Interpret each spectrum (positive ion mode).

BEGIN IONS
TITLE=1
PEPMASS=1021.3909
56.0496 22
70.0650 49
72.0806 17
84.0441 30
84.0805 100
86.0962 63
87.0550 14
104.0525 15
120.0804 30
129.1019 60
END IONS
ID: By mass alone: 120.0804 C8H10N+, 87.0550 C3H7N2O+, 86.0962 C5H12N+, 84.0805 C5H10N+, 84.0441 C4H6NO+, 72.0806 C4H10N+, 70.0650 C4H8N+, 56.0496 C3H6N+. Possible markers: 120.0804 (phenylalanine immonium), 86.0962 (leucine or isoleucine immonium), 84.0805 (lysine or pipecolate immonium). No confident formula. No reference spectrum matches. Eluted at 347 s.

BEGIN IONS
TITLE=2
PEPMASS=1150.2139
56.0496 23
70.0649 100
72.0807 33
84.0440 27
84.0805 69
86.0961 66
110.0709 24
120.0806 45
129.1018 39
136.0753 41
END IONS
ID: By mass alone: 120.0806 C8H10N+, 86.0961 C5H12N+, 84.0805 C5H10N+, 84.0440 C4H6NO+, 72.0807 C4H10N+, 70.0649 C4H8N+, 56.0496 C3H6N+. Possible markers: 120.0806 (phenylalanine immonium), 86.0961 (leucine or isoleucine immonium), 84.0805 (lysine or pipecolate immonium). No confident formula. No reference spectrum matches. Eluted at 347 s.

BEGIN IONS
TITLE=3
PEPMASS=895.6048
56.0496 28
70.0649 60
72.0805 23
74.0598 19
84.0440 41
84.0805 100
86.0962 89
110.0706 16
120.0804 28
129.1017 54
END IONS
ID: By mass alone: 120.0804 C8H10N+, 110.0706 C5H8N3+, 86.0962 C5H12N+, 84.0805 C5H10N+, 84.0440 C4H6NO+, 74.0598 C3H8NO+, 72.0805 C4H10N+, 70.0649 C4H8N+, 56.0496 C3H6N+. Possible markers: 120.0804 (phenylalanine immonium), 110.0706 (histidine immonium), 86.0962 (leucine or isoleucine immonium). No confident formula. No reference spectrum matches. Eluted at 348 s.

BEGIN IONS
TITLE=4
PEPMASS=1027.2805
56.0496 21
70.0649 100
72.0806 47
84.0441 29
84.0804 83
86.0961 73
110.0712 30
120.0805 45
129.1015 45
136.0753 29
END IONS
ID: By mass alone: 120.0805 C8H10N+, 86.0961 C5H12N+, 84.0804 C5H10N+, 84.0441 C4H6NO+, 72.0806 C4H10N+, 70.0649 C4H8N+, 56.0496 C3H6N+. Possible markers: 120.0805 (phenylalanine immonium), 86.0961 (leucine or isoleucine immonium), 84.0804 (lysine or pipecolate immonium). No confident formula. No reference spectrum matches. Eluted at 348 s.

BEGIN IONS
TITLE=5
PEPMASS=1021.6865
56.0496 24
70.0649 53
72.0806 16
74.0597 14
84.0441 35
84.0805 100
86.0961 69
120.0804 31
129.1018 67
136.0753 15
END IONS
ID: By mass alone: 120.0804 C8H10N+, 86.0961 C5H12N+, 84.0805 C5H10N+, 84.0441 C4H6NO+, 74.0597 C3H8NO+, 72.0806 C4H10N+, 70.0649 C4H8N+, 56.0496 C3H6N+. Possible markers: 120.0804 (phenylalanine immonium), 86.0961 (leucine or isoleucine immonium), 84.0805 (lysine or pipecolate immonium). No confident formula. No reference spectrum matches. Eluted at 348 s.

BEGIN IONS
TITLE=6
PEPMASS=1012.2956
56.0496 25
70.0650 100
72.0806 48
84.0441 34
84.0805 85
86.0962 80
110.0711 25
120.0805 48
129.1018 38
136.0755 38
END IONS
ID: By mass alone: 136.0755 C8H10NO+, 120.0805 C8H10N+, 86.0962 C5H12N+, 84.0805 C5H10N+, 84.0441 C4H6NO+, 72.0806 C4H10N+, 70.0650 C4H8N+, 56.0496 C3H6N+. Possible markers: 136.0755 (tyrosine immonium), 120.0805 (phenylalanine immonium), 86.0962 (leucine or isoleucine immonium). No confident formula. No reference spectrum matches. Eluted at 349 s.

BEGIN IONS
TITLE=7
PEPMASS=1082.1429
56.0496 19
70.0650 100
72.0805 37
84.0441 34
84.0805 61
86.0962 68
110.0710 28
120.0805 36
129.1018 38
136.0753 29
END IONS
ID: By mass alone: 120.0805 C8H10N+, 86.0962 C5H12N+, 84.0805 C5H10N+, 84.0441 C4H6NO+, 72.0805 C4H10N+, 70.0650 C4H8N+, 56.0496 C3H6N+. Possible markers: 120.0805 (phenylalanine immonium), 86.0962 (leucine or isoleucine immonium), 84.0805 (lysine or pipecolate immonium). No confident formula. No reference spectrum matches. Eluted at 349 s.

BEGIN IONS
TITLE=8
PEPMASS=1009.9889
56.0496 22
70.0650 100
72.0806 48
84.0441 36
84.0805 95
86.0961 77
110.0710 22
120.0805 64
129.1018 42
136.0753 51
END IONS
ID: By mass alone: 120.0805 C8H10N+, 86.0961 C5H12N+, 84.0805 C5H10N+, 84.0441 C4H6NO+, 72.0806 C4H10N+, 70.0650 C4H8N+, 56.0496 C3H6N+. Possible markers: 120.0805 (phenylalanine immonium), 86.0961 (leucine or isoleucine immonium), 84.0805 (lysine or pipecolate immonium). No confident formula. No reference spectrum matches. Eluted at 350 s.

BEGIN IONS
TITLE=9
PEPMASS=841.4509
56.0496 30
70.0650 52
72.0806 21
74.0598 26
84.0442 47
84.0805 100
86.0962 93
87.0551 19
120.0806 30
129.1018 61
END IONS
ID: By mass alone: 120.0806 C8H10N+, 87.0551 C3H7N2O+, 86.0962 C5H12N+, 84.0805 C5H10N+, 84.0442 C4H6NO+, 74.0598 C3H8NO+, 72.0806 C4H10N+, 70.0650 C4H8N+, 56.0496 C3H6N+. Possible markers: 120.0806 (phenylalanine immonium), 86.0962 (leucine or isoleucine immonium), 84.0805 (lysine or pipecolate immonium). No confident formula. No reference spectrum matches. Eluted at 350 s.

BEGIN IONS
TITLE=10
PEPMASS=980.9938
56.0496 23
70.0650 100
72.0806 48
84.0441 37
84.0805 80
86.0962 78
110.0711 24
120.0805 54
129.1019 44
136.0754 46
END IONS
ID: By mass alone: 136.0754 C8H10NO+, 120.0805 C8H10N+, 86.0962 C5H12N+, 84.0805 C5H10N+, 84.0441 C4H6NO+, 72.0806 C4H10N+, 70.0650 C4H8N+, 56.0496 C3H6N+. Possible markers: 136.0754 (tyrosine immonium), 120.0805 (phenylalanine immonium), 86.0962 (leucine or isoleucine immonium). No confident formula. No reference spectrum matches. Eluted at 351 s.

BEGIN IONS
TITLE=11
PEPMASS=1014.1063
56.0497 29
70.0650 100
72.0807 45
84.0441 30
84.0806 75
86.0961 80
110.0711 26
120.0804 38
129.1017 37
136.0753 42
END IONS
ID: By mass alone: 120.0804 C8H10N+, 86.0961 C5H12N+, 84.0806 C5H10N+, 84.0441 C4H6NO+, 72.0807 C4H10N+, 70.0650 C4H8N+, 56.0497 C3H6N+. Possible markers: 120.0804 (phenylalanine immonium), 86.0961 (leucine or isoleucine immonium), 84.0806 (lysine or pipecolate immonium). No confident formula. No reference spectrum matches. Eluted at 352 s.

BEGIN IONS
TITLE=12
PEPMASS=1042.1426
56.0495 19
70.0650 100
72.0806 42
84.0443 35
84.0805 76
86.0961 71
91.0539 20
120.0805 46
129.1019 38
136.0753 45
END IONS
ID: By mass alone: 120.0805 C8H10N+, 91.0539 C7H7+, 86.0961 C5H12N+, 84.0805 C5H10N+, 84.0443 C4H6NO+, 72.0806 C4H10N+, 70.0650 C4H8N+, 56.0495 C3H6N+. Possible markers: 120.0805 (phenylalanine immonium), 91.0539 (benzyl or tropylium), 86.0961 (leucine or isoleucine immonium). No confident formula. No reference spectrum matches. Eluted at 352 s.

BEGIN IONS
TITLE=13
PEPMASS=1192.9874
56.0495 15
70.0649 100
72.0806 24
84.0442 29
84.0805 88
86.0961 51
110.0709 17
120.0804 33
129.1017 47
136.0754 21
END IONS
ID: By mass alone: 136.0754 C8H10NO+, 120.0804 C8H10N+, 86.0961 C5H12N+, 84.0805 C5H10N+, 84.0442 C4H6NO+, 72.0806 C4H10N+, 70.0649 C4H8N+, 56.0495 C3H6N+. Possible markers: 136.0754 (tyrosine immonium), 120.0804 (phenylalanine immonium), 86.0961 (leucine or isoleucine immonium). No confident formula. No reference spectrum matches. Eluted at 353 s.

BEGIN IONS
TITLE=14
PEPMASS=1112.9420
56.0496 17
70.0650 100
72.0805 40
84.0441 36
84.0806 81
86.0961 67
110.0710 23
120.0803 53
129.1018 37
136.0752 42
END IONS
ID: By mass alone: 120.0803 C8H10N+, 86.0961 C5H12N+, 84.0806 C5H10N+, 84.0441 C4H6NO+, 72.0805 C4H10N+, 70.0650 C4H8N+, 56.0496 C3H6N+. Possible markers: 120.0803 (phenylalanine immonium), 86.0961 (leucine or isoleucine immonium), 84.0806 (lysine or pipecolate immonium). No confident formula. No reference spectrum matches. Eluted at 354 s.

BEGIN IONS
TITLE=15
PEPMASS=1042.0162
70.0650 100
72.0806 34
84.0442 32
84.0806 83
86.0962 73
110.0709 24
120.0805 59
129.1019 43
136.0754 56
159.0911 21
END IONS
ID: By mass alone: 159.0911 C10H11N2+, 136.0754 C8H10NO+, 120.0805 C8H10N+, 86.0962 C5H12N+, 84.0806 C5H10N+, 84.0442 C4H6NO+, 72.0806 C4H10N+, 70.0650 C4H8N+. Possible markers: 159.0911 (tryptophan immonium), 136.0754 (tyrosine immonium), 120.0805 (phenylalanine immonium). No confident formula. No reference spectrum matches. Eluted at 355 s.

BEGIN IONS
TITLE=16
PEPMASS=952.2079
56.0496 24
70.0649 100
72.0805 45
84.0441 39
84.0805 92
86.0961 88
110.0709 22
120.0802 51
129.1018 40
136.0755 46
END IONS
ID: By mass alone: 136.0755 C8H10NO+, 120.0802 C8H10N+, 110.0709 C5H8N3+, 86.0961 C5H12N+, 84.0805 C5H10N+, 84.0441 C4H6NO+, 72.0805 C4H10N+, 70.0649 C4H8N+, 56.0496 C3H6N+. Possible markers: 136.0755 (tyrosine immonium), 120.0802 (phenylalanine immonium), 110.0709 (histidine immonium). No confident formula. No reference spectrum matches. Eluted at 358 s.

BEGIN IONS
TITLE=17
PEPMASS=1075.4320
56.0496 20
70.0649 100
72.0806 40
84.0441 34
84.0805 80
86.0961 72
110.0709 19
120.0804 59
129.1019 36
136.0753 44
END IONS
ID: By mass alone: 120.0804 C8H10N+, 110.0709 C5H8N3+, 86.0961 C5H12N+, 84.0805 C5H10N+, 84.0441 C4H6NO+, 72.0806 C4H10N+, 70.0649 C4H8N+, 56.0496 C3H6N+. Possible markers: 120.0804 (phenylalanine immonium), 110.0709 (histidine immonium), 86.0961 (leucine or isoleucine immonium). No confident formula. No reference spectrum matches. Eluted at 358 s.

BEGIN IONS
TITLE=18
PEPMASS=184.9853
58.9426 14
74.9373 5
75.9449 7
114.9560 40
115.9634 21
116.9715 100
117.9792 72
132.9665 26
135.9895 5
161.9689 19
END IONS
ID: Reads as inorganic or metal-containing ion. Confidence 0.80. Eluted at 359 s.

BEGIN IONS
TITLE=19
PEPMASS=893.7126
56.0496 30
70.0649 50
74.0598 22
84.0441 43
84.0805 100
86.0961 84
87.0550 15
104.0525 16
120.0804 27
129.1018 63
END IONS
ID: By mass alone: 120.0804 C8H10N+, 87.0550 C3H7N2O+, 86.0961 C5H12N+, 84.0805 C5H10N+, 84.0441 C4H6NO+, 74.0598 C3H8NO+, 70.0649 C4H8N+, 56.0496 C3H6N+. Possible markers: 120.0804 (phenylalanine immonium), 86.0961 (leucine or isoleucine immonium), 84.0805 (lysine or pipecolate immonium). No confident formula. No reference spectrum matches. Eluted at 361 s.

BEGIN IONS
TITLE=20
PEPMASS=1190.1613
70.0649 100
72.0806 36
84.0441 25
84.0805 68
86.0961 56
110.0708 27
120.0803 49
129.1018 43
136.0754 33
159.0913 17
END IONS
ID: By mass alone: 159.0913 C10H11N2+, 136.0754 C8H10NO+, 120.0803 C8H10N+, 110.0708 C5H8N3+, 86.0961 C5H12N+, 84.0805 C5H10N+, 84.0441 C4H6NO+, 72.0806 C4H10N+, 70.0649 C4H8N+. Possible markers: 159.0913 (tryptophan immonium), 136.0754 (tyrosine immonium), 120.0803 (phenylalanine immonium). No confident formula. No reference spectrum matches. Eluted at 363 s.

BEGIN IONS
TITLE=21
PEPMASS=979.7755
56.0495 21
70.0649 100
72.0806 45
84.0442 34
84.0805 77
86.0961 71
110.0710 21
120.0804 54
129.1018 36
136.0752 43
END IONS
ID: By mass alone: 120.0804 C8H10N+, 86.0961 C5H12N+, 84.0805 C5H10N+, 84.0442 C4H6NO+, 72.0806 C4H10N+, 70.0649 C4H8N+, 56.0495 C3H6N+. Possible markers: 120.0804 (phenylalanine immonium), 86.0961 (leucine or isoleucine immonium), 84.0805 (lysine or pipecolate immonium). No confident formula. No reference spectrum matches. Eluted at 363 s.

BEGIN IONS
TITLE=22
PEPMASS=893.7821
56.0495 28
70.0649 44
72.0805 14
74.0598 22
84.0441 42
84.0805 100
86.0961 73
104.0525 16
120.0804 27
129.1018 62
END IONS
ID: By mass alone: 120.0804 C8H10N+, 86.0961 C5H12N+, 84.0805 C5H10N+, 84.0441 C4H6NO+, 74.0598 C3H8NO+, 72.0805 C4H10N+, 70.0649 C4H8N+, 56.0495 C3H6N+. Possible markers: 120.0804 (phenylalanine immonium), 86.0961 (leucine or isoleucine immonium), 84.0805 (lysine or pipecolate immonium). No confident formula. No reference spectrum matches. Eluted at 364 s.

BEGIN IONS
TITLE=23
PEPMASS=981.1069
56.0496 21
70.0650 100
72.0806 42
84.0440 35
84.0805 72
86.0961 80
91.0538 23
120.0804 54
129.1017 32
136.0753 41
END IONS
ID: By mass alone: 120.0804 C8H10N+, 91.0538 C7H7+, 86.0961 C5H12N+, 84.0805 C5H10N+, 84.0440 C4H6NO+, 72.0806 C4H10N+, 70.0650 C4H8N+, 56.0496 C3H6N+. Possible markers: 120.0804 (phenylalanine immonium), 91.0538 (benzyl or tropylium), 86.0961 (leucine or isoleucine immonium). No confident formula. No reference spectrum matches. Eluted at 365 s.

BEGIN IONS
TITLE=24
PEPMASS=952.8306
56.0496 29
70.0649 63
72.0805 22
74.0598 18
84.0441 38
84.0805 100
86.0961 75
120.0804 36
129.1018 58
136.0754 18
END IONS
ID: By mass alone: 136.0754 C8H10NO+, 120.0804 C8H10N+, 86.0961 C5H12N+, 84.0805 C5H10N+, 84.0441 C4H6NO+, 74.0598 C3H8NO+, 72.0805 C4H10N+, 70.0649 C4H8N+, 56.0496 C3H6N+. Possible markers: 136.0754 (tyrosine immonium), 120.0804 (phenylalanine immonium), 86.0961 (leucine or isoleucine immonium). No confident formula. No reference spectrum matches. Eluted at 370 s.

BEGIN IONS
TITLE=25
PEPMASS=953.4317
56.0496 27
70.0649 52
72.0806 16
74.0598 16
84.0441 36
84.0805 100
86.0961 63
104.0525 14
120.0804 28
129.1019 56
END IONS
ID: By mass alone: 120.0804 C8H10N+, 86.0961 C5H12N+, 84.0805 C5H10N+, 84.0441 C4H6NO+, 74.0598 C3H8NO+, 72.0806 C4H10N+, 70.0649 C4H8N+, 56.0496 C3H6N+. Possible markers: 120.0804 (phenylalanine immonium), 86.0961 (leucine or isoleucine immonium), 84.0805 (lysine or pipecolate immonium). No confident formula. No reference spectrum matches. Eluted at 374 s.

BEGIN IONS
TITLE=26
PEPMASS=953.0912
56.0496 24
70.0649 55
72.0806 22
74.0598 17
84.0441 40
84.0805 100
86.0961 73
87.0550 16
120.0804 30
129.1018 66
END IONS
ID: By mass alone: 120.0804 C8H10N+, 87.0550 C3H7N2O+, 86.0961 C5H12N+, 84.0805 C5H10N+, 84.0441 C4H6NO+, 74.0598 C3H8NO+, 72.0806 C4H10N+, 70.0649 C4H8N+, 56.0496 C3H6N+. Possible markers: 120.0804 (phenylalanine immonium), 86.0961 (leucine or isoleucine immonium), 84.0805 (lysine or pipecolate immonium). No confident formula. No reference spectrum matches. Eluted at 378 s.

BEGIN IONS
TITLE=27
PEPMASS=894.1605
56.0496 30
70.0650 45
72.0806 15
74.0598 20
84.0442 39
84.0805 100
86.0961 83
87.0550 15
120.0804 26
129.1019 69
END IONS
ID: By mass alone: 120.0804 C8H10N+, 87.0550 C3H7N2O+, 86.0961 C5H12N+, 84.0805 C5H10N+, 84.0442 C4H6NO+, 74.0598 C3H8NO+, 72.0806 C4H10N+, 70.0650 C4H8N+, 56.0496 C3H6N+. Possible markers: 120.0804 (phenylalanine immonium), 86.0961 (leucine or isoleucine immonium), 84.0805 (lysine or pipecolate immonium). No confident formula. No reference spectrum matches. Eluted at 380 s.

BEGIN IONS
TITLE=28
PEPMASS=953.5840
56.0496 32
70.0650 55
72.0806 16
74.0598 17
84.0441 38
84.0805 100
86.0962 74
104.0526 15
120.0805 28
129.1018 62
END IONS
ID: Ion formula probably C56H78N6NaO6+. Another ion of the same compound would help confirm this. Confidence 0.79. Eluted at 381 s.
Fragment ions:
- 129.1018 C6H13N2O+
- 120.0805 C8H10N+
- 86.0962 C5H12N+
- 84.0805 C5H10N+
- 84.0441 C4H6NO+
- 74.0598 C3H8NO+
- 72.0806 C4H10N+
- 70.0650 C4H8N+
- 56.0496 C3H6N+

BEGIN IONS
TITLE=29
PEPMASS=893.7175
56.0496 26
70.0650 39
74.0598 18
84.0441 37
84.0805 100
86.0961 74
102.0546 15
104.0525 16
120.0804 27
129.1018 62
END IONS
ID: By mass alone: 120.0804 C8H10N+, 102.0546 C4H8NO2+, 86.0961 C5H12N+, 84.0805 C5H10N+, 84.0441 C4H6NO+, 74.0598 C3H8NO+, 70.0650 C4H8N+, 56.0496 C3H6N+. Possible markers: 120.0804 (phenylalanine immonium), 86.0961 (leucine or isoleucine immonium), 84.0805 (lysine or pipecolate immonium). No confident formula. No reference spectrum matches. Eluted at 388 s.

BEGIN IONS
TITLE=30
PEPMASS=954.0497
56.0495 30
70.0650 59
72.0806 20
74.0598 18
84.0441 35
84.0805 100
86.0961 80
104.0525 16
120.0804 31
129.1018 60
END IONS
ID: By mass alone: 120.0804 C8H10N+, 86.0961 C5H12N+, 84.0805 C5H10N+, 84.0441 C4H6NO+, 74.0598 C3H8NO+, 72.0806 C4H10N+, 70.0650 C4H8N+, 56.0495 C3H6N+. Possible markers: 120.0804 (phenylalanine immonium), 86.0961 (leucine or isoleucine immonium), 84.0805 (lysine or pipecolate immonium). No confident formula. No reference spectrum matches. Eluted at 391 s.

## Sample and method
Organism: Mus musculus
Instrument: Q Exactive
Material: feces
Strain: C57BL/6J
Method: Q Exactive
Project: Hyperglycemic Gut Antibiotic Resilience
